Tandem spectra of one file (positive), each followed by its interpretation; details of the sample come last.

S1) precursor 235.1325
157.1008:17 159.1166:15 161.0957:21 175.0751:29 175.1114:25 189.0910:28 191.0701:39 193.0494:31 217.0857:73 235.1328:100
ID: The ion is C14H19O3+. Likely class: Pyrans. It comes off at 11.4 min.
Assigned peaks: 235.1328 precursor; 191.0701 C11H11O3+ (loss of C3H8); 189.0910 C12H13O2+ (loss of C2H6O); 175.1114 C12H15O+ (loss of C2H4O2); 175.0751 C11H11O2+ (loss of C3H8O); 161.0957 C11H13O+ (loss of C3H6O2); 159.1166 C12H15+ (loss of C2H4O3); 157.1008 C12H13+ (loss of C2H6O3)
Candidates for C14H18O3 [M+H]+, with the chance of each: Phomenin B, CC=C(C)C=C(C)c1cc(OC)c(C)c(=O)o1: 0.11; CC=C(C)C=C(C)c1oc(=O)cc(OC)c1C: 0.07; something else: 0.82

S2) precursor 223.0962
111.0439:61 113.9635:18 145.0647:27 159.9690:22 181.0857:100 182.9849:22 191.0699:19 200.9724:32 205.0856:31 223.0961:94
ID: C12H15O4+; most likely C12H14O4 as [M+H]+. No structure assigned. It comes off at 12.0 min.
Assigned peaks: 223.0961 precursor; 205.0856 C12H13O3+ (loss of H2O); 191.0699 C11H11O3+ (loss of CH4O); 181.0857 C10H13O3+ (loss of C2H2O); 145.0647 C10H9O+ (loss of C2H6O3); 111.0439 C6H7O2+

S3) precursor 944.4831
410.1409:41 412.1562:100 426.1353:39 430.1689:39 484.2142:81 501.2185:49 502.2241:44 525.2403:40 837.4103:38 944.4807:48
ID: No confident formula. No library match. It comes off at 12.1 min.

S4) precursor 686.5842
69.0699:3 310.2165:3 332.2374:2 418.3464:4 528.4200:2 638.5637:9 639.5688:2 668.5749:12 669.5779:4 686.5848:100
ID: Precursor loses H2O to 668.5749. Formula candidates: C47H76NO2+, score 0.60. If C47H76NO2+: main product ions: 668.5749 C47H74NO+, 638.5637 C46H72N+, 528.4200 C37H54NO+, 418.3464 C30H44N+, 332.2374 C24H30N+, 310.2165 C21H28NO+, 69.0699 C5H9+. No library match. It comes off at 12.1 min.

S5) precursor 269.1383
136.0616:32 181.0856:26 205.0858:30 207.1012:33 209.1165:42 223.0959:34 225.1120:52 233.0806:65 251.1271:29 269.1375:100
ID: C14H21O5+; most likely C14H20O5 as [M+H]+. No structure assigned. It comes off at 12.5 min.
Assigned peaks: 269.1375 precursor; 251.1271 C14H19O4+ (loss of H2O); 225.1120 C12H17O4+ (loss of C2H4O); 223.0959 C12H15O4+ (loss of C2H6O); 209.1165 C12H17O3+ (loss of C2H4O2); 207.1012 C12H15O3+ (loss of C2H6O2); 205.0858 C12H13O3+ (loss of C2H8O2); 181.0856 C10H13O3+ (loss of C4H8O2)
Candidates for C14H20O5 [M+H]+, with the chance of each: COc1cc(C(C)=CC(C)(O)C(C)O)oc(=O)c1C: 0.10; Chenopodolan A, COC1=C(C)OC2OC(C)=CC(C(C)(O)C(C)O)=C12: 0.05; something else: 0.85

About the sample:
Organism or sample type: Alternaria
Instrument: Q Exactive
This injection: method: C18 reverse phase, positive ESI, Q Exactive; material: fungal culture extract; time: 3 weeks; extract: ethyl acetate
Study: Chemical and Genetic Fungal Diversity
